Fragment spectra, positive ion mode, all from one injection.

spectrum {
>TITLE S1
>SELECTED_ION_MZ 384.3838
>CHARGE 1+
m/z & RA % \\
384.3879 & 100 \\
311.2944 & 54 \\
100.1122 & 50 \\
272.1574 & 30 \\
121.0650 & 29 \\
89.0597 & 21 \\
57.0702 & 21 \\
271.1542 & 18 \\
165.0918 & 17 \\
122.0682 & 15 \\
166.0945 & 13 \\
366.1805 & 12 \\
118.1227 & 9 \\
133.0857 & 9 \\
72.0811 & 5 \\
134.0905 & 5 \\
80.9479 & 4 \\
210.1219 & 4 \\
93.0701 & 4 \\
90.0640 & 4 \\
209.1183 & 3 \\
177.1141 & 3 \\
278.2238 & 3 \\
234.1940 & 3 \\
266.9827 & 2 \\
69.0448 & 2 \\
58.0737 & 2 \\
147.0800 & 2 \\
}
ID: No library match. No confident formula. By mass alone: 165.0918 C10H13O2+, 133.0857 C6H13O3+, 121.0650 C8H9O+, 118.1227 C6H16NO+, 100.1122 C6H14N+, 93.0701 C7H9+, 89.0597 C4H9O2+, 72.0811 C4H10N+, 57.0702 C4H9+. Commonly read as 133.0857 (polyethylene glycol unit), 89.0597 (polyethylene glycol unit), though other structures fit. The spectrum may be mixed. Eluted at 15.0 min. CE 32.

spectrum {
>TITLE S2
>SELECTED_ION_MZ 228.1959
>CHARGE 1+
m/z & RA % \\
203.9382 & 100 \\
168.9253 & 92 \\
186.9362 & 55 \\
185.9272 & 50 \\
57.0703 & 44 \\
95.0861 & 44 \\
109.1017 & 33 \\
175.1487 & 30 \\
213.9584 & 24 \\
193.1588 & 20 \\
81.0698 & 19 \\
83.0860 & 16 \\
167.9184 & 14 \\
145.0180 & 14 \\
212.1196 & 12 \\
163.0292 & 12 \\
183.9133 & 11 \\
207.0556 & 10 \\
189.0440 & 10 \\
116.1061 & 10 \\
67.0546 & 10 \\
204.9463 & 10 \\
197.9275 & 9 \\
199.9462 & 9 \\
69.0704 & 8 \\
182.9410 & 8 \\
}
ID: Best ion formula, uncertain: C13H26NO2+. The call may need more than this one scan. The spectrum may be mixed. Eluted at 15.0 min. CE 32.

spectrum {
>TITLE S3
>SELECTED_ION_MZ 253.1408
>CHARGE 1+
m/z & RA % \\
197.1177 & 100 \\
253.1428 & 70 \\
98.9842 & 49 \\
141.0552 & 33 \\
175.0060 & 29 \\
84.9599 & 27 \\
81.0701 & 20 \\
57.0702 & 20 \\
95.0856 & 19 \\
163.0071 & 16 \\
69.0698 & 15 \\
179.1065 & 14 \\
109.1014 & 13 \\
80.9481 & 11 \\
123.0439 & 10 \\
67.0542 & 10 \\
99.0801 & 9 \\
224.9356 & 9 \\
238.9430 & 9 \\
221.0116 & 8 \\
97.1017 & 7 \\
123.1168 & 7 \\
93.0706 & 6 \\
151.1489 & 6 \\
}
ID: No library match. No confident formula. By mass alone: 123.1168 C9H15+, 109.1014 C8H13+, 97.1017 C7H13+, 95.0856 C7H11+, 81.0701 C6H9+, 69.0698 C5H9+, 67.0542 C5H7+, 57.0702 C4H9+. The spectrum may be mixed. Eluted at 15.0 min. CE 32.

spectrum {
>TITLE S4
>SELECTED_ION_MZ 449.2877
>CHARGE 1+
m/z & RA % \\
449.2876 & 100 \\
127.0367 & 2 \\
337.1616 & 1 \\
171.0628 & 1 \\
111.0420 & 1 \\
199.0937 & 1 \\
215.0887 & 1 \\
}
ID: [M+Na]+ of C24H42O6; best candidate, uncertain: CC(C)(C)CC(C)(C)c1ccc(OCCOCCOCCOCCOCCO)cc1. Eluted at 15.0 min. CE 32.
Peaks: 111.0420 C4H8NaO2+; 127.0367 C4H8NaO3+; 171.0628 C6H12NaO4+; 199.0937 C8H16NaO4+; 215.0887 C8H16NaO5+; 337.1616 C16H26NaO6+; 449.2876 C24H42NaO6+ precursor
Ranked candidates for C24H42O6 [M+Na]+: CC(C)(C)CC(C)(C)c1ccc(OCCOCCOCCOCCOCCO)cc1 64%; CCCCCC(C)(C)c1ccc(OCCOCCOCCOCCOCCO)cc1 5%; CCOCCOCCOCC(OCCO)Oc1ccc(C(C)(C)CC(C)(C)C)cc1 4%; something else 27%

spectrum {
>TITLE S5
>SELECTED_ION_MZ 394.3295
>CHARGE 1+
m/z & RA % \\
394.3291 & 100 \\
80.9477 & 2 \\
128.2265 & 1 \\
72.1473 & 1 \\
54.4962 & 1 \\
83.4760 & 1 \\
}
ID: Ion formula C22H45NNaO3+; adduct and structure open. This ion alone may not settle the call. Eluted at 15.0 min. CE 32.

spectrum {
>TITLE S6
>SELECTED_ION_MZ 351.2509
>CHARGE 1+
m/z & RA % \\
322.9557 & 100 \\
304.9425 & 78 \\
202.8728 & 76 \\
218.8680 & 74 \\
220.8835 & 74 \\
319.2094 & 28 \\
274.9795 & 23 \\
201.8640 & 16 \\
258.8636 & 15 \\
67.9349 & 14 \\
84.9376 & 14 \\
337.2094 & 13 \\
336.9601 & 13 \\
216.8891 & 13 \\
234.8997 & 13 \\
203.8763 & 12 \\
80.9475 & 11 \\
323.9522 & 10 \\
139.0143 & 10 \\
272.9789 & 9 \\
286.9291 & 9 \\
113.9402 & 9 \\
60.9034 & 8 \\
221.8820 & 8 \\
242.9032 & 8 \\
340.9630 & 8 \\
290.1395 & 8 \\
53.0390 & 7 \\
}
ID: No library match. No confident formula. By mass alone: 139.0143 C5H3N2O3+, 53.0390 C4H5+. The spectrum may be mixed. Eluted at 15.0 min. CE 32.

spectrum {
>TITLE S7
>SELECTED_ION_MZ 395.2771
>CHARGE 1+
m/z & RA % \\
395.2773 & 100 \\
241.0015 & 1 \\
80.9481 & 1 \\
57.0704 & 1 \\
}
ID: Best ion formula, uncertain: C21H40NaO5+. This ion alone may not settle the call. Eluted at 15.0 min. CE 32.

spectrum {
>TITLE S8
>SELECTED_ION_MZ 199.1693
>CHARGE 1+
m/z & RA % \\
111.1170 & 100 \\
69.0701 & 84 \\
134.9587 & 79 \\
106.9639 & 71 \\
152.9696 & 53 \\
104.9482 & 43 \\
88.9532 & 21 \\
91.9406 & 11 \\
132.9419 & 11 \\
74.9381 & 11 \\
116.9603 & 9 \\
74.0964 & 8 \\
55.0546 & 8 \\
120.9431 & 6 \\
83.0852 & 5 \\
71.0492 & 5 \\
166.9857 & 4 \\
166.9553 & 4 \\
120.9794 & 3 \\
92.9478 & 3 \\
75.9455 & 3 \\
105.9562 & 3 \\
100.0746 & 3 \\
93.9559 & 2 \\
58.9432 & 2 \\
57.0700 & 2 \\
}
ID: Ion formula C12H23O2+; adduct and structure open. Much of the strong signal is not assigned to this ion. The spectrum may be mixed. Eluted at 15.0 min. CE 32.

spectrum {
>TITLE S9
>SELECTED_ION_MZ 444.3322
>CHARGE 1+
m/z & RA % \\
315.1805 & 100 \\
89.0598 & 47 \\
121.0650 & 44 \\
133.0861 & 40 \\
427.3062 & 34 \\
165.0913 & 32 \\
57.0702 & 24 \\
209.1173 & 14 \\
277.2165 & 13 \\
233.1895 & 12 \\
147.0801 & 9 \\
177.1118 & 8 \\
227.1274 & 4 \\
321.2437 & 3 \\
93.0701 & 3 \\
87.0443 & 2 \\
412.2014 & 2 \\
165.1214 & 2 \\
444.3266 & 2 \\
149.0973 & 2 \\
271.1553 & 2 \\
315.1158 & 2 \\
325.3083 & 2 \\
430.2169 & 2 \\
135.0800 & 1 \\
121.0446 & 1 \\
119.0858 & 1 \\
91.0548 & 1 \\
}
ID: Likely CC(C)(C)CC(C)(C)c1ccc(OCCOCCOCCOCCOCCO)cc1 (C24H42O6, [M+NH4]+). Class: Benzene and substituted derivatives. Eluted at 15.0 min. CE 32.
Peaks: 57.0702 C4H9+ from *C(C)(C)C; 121.0650 C8H9O+; 147.0801 C10H11O+; 165.0913 C10H13O2+; 209.1173 C12H17O3+; 227.1274 C12H19O4+; 233.1895 C16H25O+ from *CCOc1ccc(C(C)(C)CC(C)(C)C)cc1; 315.1805 C16H27O6+ from *c1ccc(OCCOCCOCCOCCOCCO)cc1; 427.3062 C24H43O6+ (NH3 lost)
Ranked candidates for C24H42O6 [M+NH4]+: CC(C)(C)CC(C)(C)c1ccc(OCCOCCOCCOCCOCCO)cc1 77%; something else 23%

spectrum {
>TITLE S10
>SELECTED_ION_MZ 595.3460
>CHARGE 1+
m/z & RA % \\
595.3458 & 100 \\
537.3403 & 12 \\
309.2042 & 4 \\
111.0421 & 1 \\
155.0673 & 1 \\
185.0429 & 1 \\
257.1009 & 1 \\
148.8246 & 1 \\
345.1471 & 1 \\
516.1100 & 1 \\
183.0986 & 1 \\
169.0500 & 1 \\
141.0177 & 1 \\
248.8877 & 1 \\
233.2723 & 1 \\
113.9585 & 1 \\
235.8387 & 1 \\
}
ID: Best ion formula, uncertain: C30H52NaO10+. Eluted at 15.0 min. CE 32.
Peaks: 111.0421 C4H8NaO2+; 141.0177 C6H5O4+; 155.0673 C6H12NaO3+; 169.0500 C8H9O4+; 183.0986 C8H16NaO3+; 185.0429 C6H10NaO5+; 309.2042 C16H30NaO4+; 537.3403 C28H50NaO8+ (C2H2O2 lost); 595.3458 C30H52NaO10+ precursor
Ranked candidates for C30H52O10 [M+Na]+: CCCCCCCCc1ccc(OCCOCCOCCOCCOCCOCCOCCOCC(=O)O)cc1 11%; CC(C)(C)CC(C)(C)c1ccc(OCCOCCOCCOCCOCCOCCOCCOCC(=O)O)cc1 (in silico) 3%; something else 86%

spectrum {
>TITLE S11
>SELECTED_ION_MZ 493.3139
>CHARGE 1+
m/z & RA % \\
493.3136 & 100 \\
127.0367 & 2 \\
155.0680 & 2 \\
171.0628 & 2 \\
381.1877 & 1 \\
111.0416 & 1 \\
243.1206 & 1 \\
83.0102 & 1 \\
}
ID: Likely CC(C)(C)CC(C)(C)c1ccc(OCCOCCOCCOCCOCCOCCO)cc1 (C26H46O7, [M+Na]+). Class: Benzene and substituted derivatives. Eluted at 15.0 min. CE 32.
Peaks: 83.0102 C2H4NaO2+; 111.0416 C4H8NaO2+; 127.0367 C4H8NaO3+; 155.0680 C6H12NaO3+; 171.0628 C6H12NaO4+; 243.1206 C10H20NaO5+; 381.1877 C18H30NaO7+; 493.3136 C26H46NaO7+ precursor
Ranked candidates for C26H46O7 [M+Na]+: CC(C)(C)CC(C)(C)c1ccc(OCCOCCOCCOCCOCCOCCO)cc1 74%; something else 26%

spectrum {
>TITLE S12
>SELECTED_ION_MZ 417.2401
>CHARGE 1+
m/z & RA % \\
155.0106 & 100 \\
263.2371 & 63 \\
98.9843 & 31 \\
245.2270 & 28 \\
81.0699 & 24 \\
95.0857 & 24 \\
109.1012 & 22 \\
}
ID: Best ion formula, uncertain: C21H38O6P+. The spectrum may be mixed. Eluted at 15.0 min. CE 32.
Peaks: 81.0699 C6H9+; 95.0857 C7H11+; 98.9843 H4O4P+; 109.1012 C8H13+; 155.0106 C3H8O5P+; 245.2270 C18H29+; 263.2371 C18H31O+
Ranked candidates for C21H37O6P [M+H]+: CPA(18:2(9Z,12Z)/0:0), CCCCCC=CCC=CCCCCCCCC(=O)OCC1COP(=O)(O)O1 43%; something else 57%

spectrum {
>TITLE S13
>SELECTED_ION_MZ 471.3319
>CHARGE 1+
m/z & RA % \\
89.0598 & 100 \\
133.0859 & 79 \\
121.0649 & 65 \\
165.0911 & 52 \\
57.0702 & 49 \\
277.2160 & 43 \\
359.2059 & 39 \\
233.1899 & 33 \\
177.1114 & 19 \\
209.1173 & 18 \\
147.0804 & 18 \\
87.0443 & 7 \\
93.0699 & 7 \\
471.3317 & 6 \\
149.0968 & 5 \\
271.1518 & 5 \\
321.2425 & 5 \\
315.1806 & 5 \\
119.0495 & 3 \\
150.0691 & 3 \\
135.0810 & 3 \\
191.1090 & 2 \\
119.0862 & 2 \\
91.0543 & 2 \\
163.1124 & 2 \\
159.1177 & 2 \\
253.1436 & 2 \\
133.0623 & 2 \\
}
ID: Likely CC(C)(C)CC(C)(C)c1ccc(OCCOCCOCCOCCOCCOCCO)cc1 (C26H46O7, [M+H]+). Class: Benzene and substituted derivatives. Eluted at 15.0 min. CE 32.
Peaks: 57.0702 C4H9+ from *C(C)(C)C; 87.0443 C4H7O2+; 93.0699 C7H9+; 121.0649 C8H9O+; 147.0804 C10H11O+; 149.0968 C10H13O+; 165.0911 C10H13O2+; 209.1173 C12H17O3+; 233.1899 C16H25O+ from *CCOc1ccc(C(C)(C)CC(C)(C)C)cc1; 277.2160 C18H29O2+ from *CCOCCOc1ccc(C(C)(C)CC(C)(C)C)cc1; 315.1806 C16H27O6+; 321.2425 C20H33O3+ from *CCOCCOCCOc1ccc(C(C)(C)CC(C)(C)C)cc1; 359.2059 C18H31O7+ from *c1ccc(OCCOCCOCCOCCOCCOCCO)cc1; 471.3317 C26H47O7+ precursor
Ranked candidates for C26H46O7 [M+H]+: CC(C)(C)CC(C)(C)c1ccc(OCCOCCOCCOCCOCCOCCO)cc1 71%; something else 29%

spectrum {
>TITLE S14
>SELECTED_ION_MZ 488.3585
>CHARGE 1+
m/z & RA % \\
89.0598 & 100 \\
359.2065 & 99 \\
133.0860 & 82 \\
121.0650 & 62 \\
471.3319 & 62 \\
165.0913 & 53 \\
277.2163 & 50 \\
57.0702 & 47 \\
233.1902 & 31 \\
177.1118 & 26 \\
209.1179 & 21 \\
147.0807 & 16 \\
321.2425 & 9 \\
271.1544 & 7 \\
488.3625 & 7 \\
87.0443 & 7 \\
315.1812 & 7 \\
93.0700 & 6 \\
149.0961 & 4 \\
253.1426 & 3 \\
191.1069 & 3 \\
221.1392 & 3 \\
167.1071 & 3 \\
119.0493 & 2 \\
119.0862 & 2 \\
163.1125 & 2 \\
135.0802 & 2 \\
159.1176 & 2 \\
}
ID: Likely CC(C)(C)CC(C)(C)c1ccc(OCCOCCOCCOCCOCCOCCO)cc1 (C26H46O7, [M+NH4]+). Class: Benzene and substituted derivatives. Eluted at 15.1 min. CE 32.
Peaks: 57.0702 C4H9+ from *C(C)(C)C; 87.0443 C4H7O2+; 93.0700 C7H9+; 121.0650 C8H9O+; 147.0807 C10H11O+; 149.0961 C10H13O+; 165.0913 C10H13O2+; 209.1179 C12H17O3+; 233.1902 C16H25O+ from *CCOc1ccc(C(C)(C)CC(C)(C)C)cc1; 271.1544 C14H23O5+; 315.1812 C16H27O6+; 359.2065 C18H31O7+ from *c1ccc(OCCOCCOCCOCCOCCOCCO)cc1; 471.3319 C26H47O7+ (NH3 lost); 488.3625 C26H50NO7+ precursor
Ranked candidates for C26H46O7 [M+NH4]+: CC(C)(C)CC(C)(C)c1ccc(OCCOCCOCCOCCOCCOCCO)cc1 78%; something else 22%

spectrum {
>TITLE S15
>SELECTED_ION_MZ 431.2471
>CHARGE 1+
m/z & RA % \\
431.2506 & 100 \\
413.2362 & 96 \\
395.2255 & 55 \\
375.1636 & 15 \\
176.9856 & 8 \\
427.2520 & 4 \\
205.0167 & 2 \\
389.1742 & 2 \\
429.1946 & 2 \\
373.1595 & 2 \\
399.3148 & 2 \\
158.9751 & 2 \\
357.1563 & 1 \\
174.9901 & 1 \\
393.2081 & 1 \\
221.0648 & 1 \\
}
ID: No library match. Formula candidates: C22H39O6S+, score 0.23. Precursor loses H2O to 413.2362, 2 H2O to 395.2255. Eluted at 15.1 min. CE 32.

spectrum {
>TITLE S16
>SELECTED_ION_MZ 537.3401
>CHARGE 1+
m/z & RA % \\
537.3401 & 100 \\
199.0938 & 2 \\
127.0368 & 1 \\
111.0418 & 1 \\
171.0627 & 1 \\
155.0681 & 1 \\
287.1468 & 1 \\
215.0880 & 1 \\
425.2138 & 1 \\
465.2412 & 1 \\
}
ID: [M+Na]+ of C28H50O8; best candidate, uncertain: CC(C)(C)CC(C)(C)c1ccc(OCCOCCOCCOCCOCCOCCOCCO)cc1. Class: Benzene and substituted derivatives. Eluted at 15.1 min. CE 32.
Peaks: 111.0418 C4H8NaO2+; 127.0368 C4H8NaO3+; 155.0681 C6H12NaO3+; 171.0627 C6H12NaO4+; 199.0938 C8H16NaO4+; 287.1468 C12H24NaO6+; 425.2138 C20H34NaO8+; 537.3401 C28H50NaO8+ precursor
Ranked candidates for C28H50O8 [M+Na]+: CC(C)(C)CC(C)(C)c1ccc(OCCOCCOCCOCCOCCOCCOCCO)cc1 64%; something else 36%

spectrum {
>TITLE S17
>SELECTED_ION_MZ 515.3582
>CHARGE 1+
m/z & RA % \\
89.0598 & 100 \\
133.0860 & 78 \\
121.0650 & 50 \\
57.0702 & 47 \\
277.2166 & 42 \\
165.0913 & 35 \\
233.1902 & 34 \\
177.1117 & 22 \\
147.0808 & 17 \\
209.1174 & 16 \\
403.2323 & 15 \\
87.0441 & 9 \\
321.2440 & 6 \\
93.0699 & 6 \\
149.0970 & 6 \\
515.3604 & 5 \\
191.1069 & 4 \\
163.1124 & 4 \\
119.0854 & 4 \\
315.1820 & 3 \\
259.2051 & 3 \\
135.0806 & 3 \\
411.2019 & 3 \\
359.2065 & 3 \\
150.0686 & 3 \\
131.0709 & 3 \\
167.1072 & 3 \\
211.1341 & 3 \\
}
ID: Likely CC(C)(C)CC(C)(C)c1ccc(OCCOCCOCCOCCOCCOCCOCCO)cc1 (C28H50O8, [M+H]+). Class: Benzene and substituted derivatives. Eluted at 15.1 min. CE 32.
Peaks: 57.0702 C4H9+ from *C(C)(C)C; 87.0441 C4H7O2+; 93.0699 C7H9+; 121.0650 C8H9O+; 147.0808 C10H11O+; 149.0970 C10H13O+; 165.0913 C10H13O2+; 209.1174 C12H17O3+; 233.1902 C16H25O+ from *CCOc1ccc(C(C)(C)CC(C)(C)C)cc1; 277.2166 C18H29O2+ from *CCOCCOc1ccc(C(C)(C)CC(C)(C)C)cc1; 403.2323 C20H35O8+ from *c1ccc(OCCOCCOCCOCCOCCOCCOCCO)cc1; 515.3604 C28H51O8+ precursor
Ranked candidates for C28H50O8 [M+H]+: CC(C)(C)CC(C)(C)c1ccc(OCCOCCOCCOCCOCCOCCOCCO)cc1 72%; something else 28%

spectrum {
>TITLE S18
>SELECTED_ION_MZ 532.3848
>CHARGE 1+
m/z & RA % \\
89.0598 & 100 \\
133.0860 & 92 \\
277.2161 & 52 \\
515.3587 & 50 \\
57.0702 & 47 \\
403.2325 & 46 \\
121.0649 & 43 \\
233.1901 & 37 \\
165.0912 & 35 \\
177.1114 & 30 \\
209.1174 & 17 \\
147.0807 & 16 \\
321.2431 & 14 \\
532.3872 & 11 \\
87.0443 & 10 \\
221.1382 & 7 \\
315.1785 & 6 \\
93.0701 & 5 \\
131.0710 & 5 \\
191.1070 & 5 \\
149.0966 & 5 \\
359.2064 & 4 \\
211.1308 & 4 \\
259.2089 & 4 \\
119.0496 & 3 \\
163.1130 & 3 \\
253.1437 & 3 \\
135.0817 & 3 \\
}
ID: Likely CC(C)(C)CC(C)(C)c1ccc(OCCOCCOCCOCCOCCOCCOCCO)cc1 (C28H50O8, [M+NH4]+). Class: Benzene and substituted derivatives. Eluted at 15.1 min. CE 32.
Peaks: 57.0702 C4H9+ from *C(C)(C)C; 87.0443 C4H7O2+; 93.0701 C7H9+; 121.0649 C8H9O+; 131.0710 C6H11O3+; 147.0807 C10H11O+; 149.0966 C10H13O+; 165.0912 C10H13O2+; 191.1070 C12H15O2+; 209.1174 C12H17O3+; 233.1901 C16H25O+ from *CCOc1ccc(C(C)(C)CC(C)(C)C)cc1; 277.2161 C18H29O2+ from *CCOCCOc1ccc(C(C)(C)CC(C)(C)C)cc1; 359.2064 C18H31O7+; 403.2325 C20H35O8+ from *c1ccc(OCCOCCOCCOCCOCCOCCOCCO)cc1; 515.3587 C28H51O8+ (NH3 lost); 532.3872 C28H54NO8+ precursor
Ranked candidates for C28H50O8 [M+NH4]+: CC(C)(C)CC(C)(C)c1ccc(OCCOCCOCCOCCOCCOCCOCCO)cc1 79%; something else 21%

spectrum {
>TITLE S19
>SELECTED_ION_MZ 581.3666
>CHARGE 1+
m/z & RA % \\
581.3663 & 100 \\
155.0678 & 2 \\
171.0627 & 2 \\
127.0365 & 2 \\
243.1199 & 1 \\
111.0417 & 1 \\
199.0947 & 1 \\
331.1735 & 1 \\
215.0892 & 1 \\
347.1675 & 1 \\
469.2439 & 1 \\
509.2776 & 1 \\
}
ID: [M+Na]+ of C30H54O9; best candidate, uncertain: Anapoe-X-114, CC(C)(C)CC(C)(C)c1ccc(OCCOCCOCCOCCOCCOCCOCCOCCO)cc1. Class: Benzene and substituted derivatives. Eluted at 15.1 min. CE 32.
Peaks: 111.0417 C4H8NaO2+; 127.0365 C4H8NaO3+; 155.0678 C6H12NaO3+; 171.0627 C6H12NaO4+; 199.0947 C8H16NaO4+; 215.0892 C8H16NaO5+; 243.1199 C10H20NaO5+; 331.1735 C14H28NaO7+; 347.1675 C14H28NaO8+; 581.3663 C30H54NaO9+ precursor
Ranked candidates for C30H54O9 [M+Na]+: Anapoe-X-114, CC(C)(C)CC(C)(C)c1ccc(OCCOCCOCCOCCOCCOCCOCCOCCO)cc1 64%; something else 36%

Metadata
Instrument: Thermo Q Exactive HF-X Orbitrap
Sample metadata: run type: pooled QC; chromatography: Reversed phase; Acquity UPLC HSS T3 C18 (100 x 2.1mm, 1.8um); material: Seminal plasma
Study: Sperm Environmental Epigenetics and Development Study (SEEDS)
